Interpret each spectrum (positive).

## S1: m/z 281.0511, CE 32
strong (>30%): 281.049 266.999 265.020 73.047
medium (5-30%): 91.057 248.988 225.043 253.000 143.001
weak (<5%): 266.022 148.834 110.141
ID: Likely siloxane background ion. Eluted at 1.8 min.

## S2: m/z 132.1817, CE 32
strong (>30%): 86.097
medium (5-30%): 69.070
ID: Formula: undetermined. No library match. The spectrum may be mixed. Eluted at 1.8 min.

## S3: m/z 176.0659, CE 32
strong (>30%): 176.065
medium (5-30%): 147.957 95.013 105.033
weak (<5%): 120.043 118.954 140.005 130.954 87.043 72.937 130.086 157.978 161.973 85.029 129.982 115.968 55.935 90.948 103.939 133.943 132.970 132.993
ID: Likely inorganic or metal-containing ion. A better scan would help confirm this. Eluted at 1.8 min.

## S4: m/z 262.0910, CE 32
strong (>30%): 218.065 [C7H9N5NaO2+ loss of C2H4O] 262.091 [C9H13N5NaO3+ precursor]
medium (5-30%): 216.033 136.076 70.065 [C4H8N+]
weak (<5%): 244.081 [C9H11N5NaO2+ loss of H2O] 84.081 129.102
ID: Tentatively Dihydrobiopterin, CC(O)C(O)C1=Nc2c([nH]c(N)nc2=O)NC1 (C9H13N5O3, [M+Na]+). Eluted at 1.8 min.
Candidates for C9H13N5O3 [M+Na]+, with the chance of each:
63% Dihydrobiopterin, CC(O)C(O)C1=Nc2c([nH]c(N)nc2=O)NC1
37% none of these

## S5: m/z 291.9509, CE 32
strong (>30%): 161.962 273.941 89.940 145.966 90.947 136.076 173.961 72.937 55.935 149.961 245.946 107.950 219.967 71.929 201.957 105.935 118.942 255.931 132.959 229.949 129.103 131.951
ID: Likely inorganic or metal-containing ion. Eluted at 1.8 min.

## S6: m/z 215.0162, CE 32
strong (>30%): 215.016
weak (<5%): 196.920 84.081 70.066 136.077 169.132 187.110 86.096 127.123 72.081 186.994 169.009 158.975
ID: Likely inorganic or metal-containing ion. A better scan would help confirm this. Eluted at 1.8 min.

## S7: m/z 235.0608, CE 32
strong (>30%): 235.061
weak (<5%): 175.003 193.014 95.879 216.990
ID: Reads as iron adduct ion (FeC6H17N3O3+). A better scan would help confirm this. Eluted at 1.8 min.

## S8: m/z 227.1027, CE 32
strong (>30%): 116.071 [C5H10NO2+] 84.044 [C4H6NO+] 210.990
medium (5-30%): 227.104 [C10H15N2O4+ precursor] 84.081 [C5H10N+] 192.981 70.065 [C4H8N+] 181.061 [C8H9N2O3+ loss of C2H6O] 181.097 [C9H13N2O2+ loss of CH2O2] 209.094 183.913 129.067 [C5H9N2O2+ loss of C5H6O2] 88.039 [C3H6NO2+]
weak (<5%): 211.027 108.910
ID: [M+H]+ of C10H14N2O4; probably PyroGlu-Pro, O=C1CCC(C(=O)N2CCCC2C(=O)O)N1 or a near isomer. Likely class: Carboxylic acids and derivatives. The spectrum may be mixed. Eluted at 1.9 min.
Candidates, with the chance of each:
41% PyroGlu-Pro, O=C1CCC(C(=O)N2CCCC2C(=O)O)N1 as [M+H]+
6% Glu-Pro, NC(CCC(=O)O)C(=O)N1CCCC1C(=O)O as [M+H-H2O]+
53% none of these

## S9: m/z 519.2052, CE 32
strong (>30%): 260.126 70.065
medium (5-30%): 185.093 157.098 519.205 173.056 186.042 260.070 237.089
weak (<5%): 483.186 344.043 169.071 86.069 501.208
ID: Small ions: 173.056 C6H9N2O4+, 70.065 C4H8N+. Commonly read as 70.065 (proline immonium), though other structures fit. Formula: undetermined. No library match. Eluted at 1.9 min.

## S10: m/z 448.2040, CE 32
strong (>30%): 317.116 234.109 [C8H16N3O5+] 187.108 [C8H15N2O3+] 147.077 [C5H11N2O3+]
medium (5-30%): 130.050 [C5H8NO3+] 217.082 [C8H13N2O5+] 86.096 [C5H12N+] 215.103 [C9H15N2O4+] 60.045 [C2H6NO+] 271.112 289.117 299.105 199.073 216.099 [C8H14N3O4+] 186.022 158.027 142.086 [C7H12NO2+] 105.066 [C3H9N2O2+] 72.081 [C4H10N+] 127.087 [C6H11N2O+] 188.037 430.190
ID: Likely formula C17H29N5O9 ([M+H]+, ion C17H30N5O9+). Likely class: Polypeptides. Eluted at 1.9 min.
Candidates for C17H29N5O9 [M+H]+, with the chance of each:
21% CC(C)C(NC(=O)C(N)CC(=O)O)C(=O)NC(CO)C(=O)NC(CCC(N)=O)C(=O)O (in silico)
79% none of these

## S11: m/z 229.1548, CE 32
strong (>30%): 229.155 [C11H21N2O3+ precursor]
medium (5-30%): 142.086 [C7H12NO2+ loss of C4H9NO]
weak (<5%): 70.065 [C4H8N+ pyrrolinium (proline/pyrrolidine immonium)] 60.081 [C3H10N+ protonated trimethylamine] 124.076 [C7H10NO+] 170.082 [C8H12NO3+ loss of C3H9N] 114.054 [C5H8NO2+] 58.065 [C3H8N+] 210.991 116.071 [C5H10NO2+] 86.096 [C5H12N+]
ID: Likely Tmap, CC(C(=O)N1CCCC1C(=O)[O-])[N+](C)(C)C (C11H21N2O3, [M]+). Eluted at 1.9 min.
Candidates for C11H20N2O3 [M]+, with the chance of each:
70% Tmap, CC(C(=O)N1CCCC1C(=O)[O-])[N+](C)(C)C
30% none of these

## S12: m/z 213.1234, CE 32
strong (>30%): 70.065 [C4H8N+] 213.124 [C10H17N2O3+ precursor] 116.071 [C5H10NO2+ loss of C5H7NO]
medium (5-30%): 196.057
weak (<5%): 110.072 171.078
ID: Tentatively Pro-Pro, O=C(O)C1CCCN1C(=O)C1CCCN1 or a related isomer (C10H16N2O3, [M+H]+). Eluted at 1.9 min.
Candidates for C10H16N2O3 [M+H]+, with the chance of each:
61% Pro-Pro, O=C(O)C1CCCN1C(=O)C1CCCN1
39% none of these

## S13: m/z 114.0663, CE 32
strong (>30%): 114.067 [C4H8N3O+ precursor]
medium (5-30%): 86.071 [C3H8N3+ loss of CO] 72.045 [C3H6NO+ loss of CH2N2]
weak (<5%): 68.050 69.070 86.060 96.081 97.065 96.044 82.029 87.008 97.028 86.096 55.018 [C3H3O+ loss of CH5N3] 97.013 72.081 73.065 58.030
ID: [M+H]+ of C4H7N3O; probably Creatinine, CN1CC(=O)NC1=N or a near isomer. Eluted at 1.9 min.
Candidates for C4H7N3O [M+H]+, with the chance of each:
42% Creatinine, CN1CC(=O)NC1=N
58% none of these

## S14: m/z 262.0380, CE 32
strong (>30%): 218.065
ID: The ion is C9H12NO6S+. A better scan would help confirm this. Eluted at 1.9 min.

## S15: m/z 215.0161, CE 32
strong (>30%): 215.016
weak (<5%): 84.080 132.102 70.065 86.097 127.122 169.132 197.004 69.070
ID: Likely inorganic or metal-containing ion. A better scan would help confirm this. Eluted at 1.9 min.

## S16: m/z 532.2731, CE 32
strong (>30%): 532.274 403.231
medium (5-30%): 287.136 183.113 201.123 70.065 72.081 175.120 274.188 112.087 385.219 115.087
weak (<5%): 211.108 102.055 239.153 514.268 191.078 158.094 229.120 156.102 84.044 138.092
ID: Precursor loses C5H7NO3 to 403.231. Small ions: 156.102 C8H14NO2+, 115.087 C5H11N2O+, 112.087 C5H10N3+, 102.055 C4H8NO2+, 84.044 C4H6NO+, 72.081 C4H10N+, 70.065 C4H8N+. Commonly read as 70.065 (proline immonium), though other structures fit. Formula: undetermined. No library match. Eluted at 1.9 min.

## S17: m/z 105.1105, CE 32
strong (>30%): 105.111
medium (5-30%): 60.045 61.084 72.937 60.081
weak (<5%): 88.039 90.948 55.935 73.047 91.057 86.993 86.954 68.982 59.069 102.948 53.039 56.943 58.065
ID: Formula: undetermined. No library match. Eluted at 1.9 min.

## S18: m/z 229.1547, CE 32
strong (>30%): 229.155 [C11H21N2O3+ precursor]
medium (5-30%): 142.086 [C7H12NO2+ loss of C4H9NO]
weak (<5%): 70.065 [C4H8N+ pyrrolinium (proline/pyrrolidine immonium)] 124.076 [C7H10NO+] 60.081 [C3H10N+ protonated trimethylamine] 170.083 114.055 [C5H8NO2+] 210.991 86.096 [C5H12N+] 116.071 [C5H10NO2+] 58.065 [C3H8N+] 192.981
ID: Likely Tmap, CC(C(=O)N1CCCC1C(=O)[O-])[N+](C)(C)C (C11H21N2O3, [M]+). Eluted at 1.9 min.
Candidates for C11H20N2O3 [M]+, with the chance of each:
70% Tmap, CC(C(=O)N1CCCC1C(=O)[O-])[N+](C)(C)C
30% none of these

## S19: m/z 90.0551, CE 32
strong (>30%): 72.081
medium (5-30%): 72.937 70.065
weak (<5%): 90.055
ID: The ion is C3H8NO2+. Some main peaks are unassigned, so the spectrum may be mixed. The spectrum may be mixed. Eluted at 1.9 min.

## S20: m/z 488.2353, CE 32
strong (>30%): 488.236 [C20H34N5O9+ precursor] 129.102 [C6H13N2O+]
medium (5-30%): 84.081 [C5H10N+] 147.113 [C6H15N2O2+] 130.086 [C6H12NO2+] 102.055 [C4H8NO2+] 258.145 [C11H20N3O4+] 84.045 [C4H6NO+] 470.226 [C20H32N5O8+ loss of H2O] 140.071 [C7H10NO2+] 240.135 [C11H18N3O3+]
weak (<5%): 185.092 [C8H13N2O3+] 167.082 [C8H11N2O2+] 195.076 [C9H11N2O3+] 276.153 74.060 [C3H8NO+] 130.051 [C5H8NO3+] 213.086 176.066 [C5H10N3O4+] 139.087 [C7H11N2O+] 157.098 [C7H13N2O2+] 222.124 [C11H16N3O2+]
ID: Likely formula C20H33N5O9 ([M+H]+, ion C20H34N5O9+). Eluted at 2.0 min.
Candidates, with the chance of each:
9% CC(O)C(NC(=O)C1CCC(=O)N1)C(=O)NC(CCC(=O)O)C(=O)NC(CCCCN)C(=O)O as [M+H]+ (in silico)
4% CC(O)C(NC(=O)C(N)CCC(=O)O)C(=O)NC(CCC(=O)O)C(=O)NC(CCCCN)C(=O)O as [M+H-H2O]+ (in silico)
87% none of these

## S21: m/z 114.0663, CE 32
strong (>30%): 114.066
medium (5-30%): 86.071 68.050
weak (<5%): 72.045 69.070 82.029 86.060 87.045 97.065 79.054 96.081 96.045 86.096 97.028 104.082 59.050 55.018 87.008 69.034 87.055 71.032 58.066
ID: The ion is C4H8N3O+. A better scan would help confirm this. Eluted at 2.0 min.

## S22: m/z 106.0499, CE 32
strong (>30%): 60.045 [C2H6NO+ loss of CH2O2]
medium (5-30%): 88.039 [C3H6NO2+ loss of H2O] 55.935 106.050 [C3H8NO3+ precursor]
weak (<5%): 70.029 88.953 79.054
ID: Likely SERINE, NC(CO)C(=O)O (C3H7NO3, [M+H]+). Likely class: Carboxylic acids and derivatives. Eluted at 2.0 min.
Candidates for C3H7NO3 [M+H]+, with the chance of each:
86% SERINE, NC(CO)C(=O)O
14% none of these

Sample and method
Sample origin: Homo sapiens
MS platform: Thermo Q Exactive HF-X Orbitrap
Birth outcome: Live birth
Clinical group: normal semen quality
Material: seminal plasma
Run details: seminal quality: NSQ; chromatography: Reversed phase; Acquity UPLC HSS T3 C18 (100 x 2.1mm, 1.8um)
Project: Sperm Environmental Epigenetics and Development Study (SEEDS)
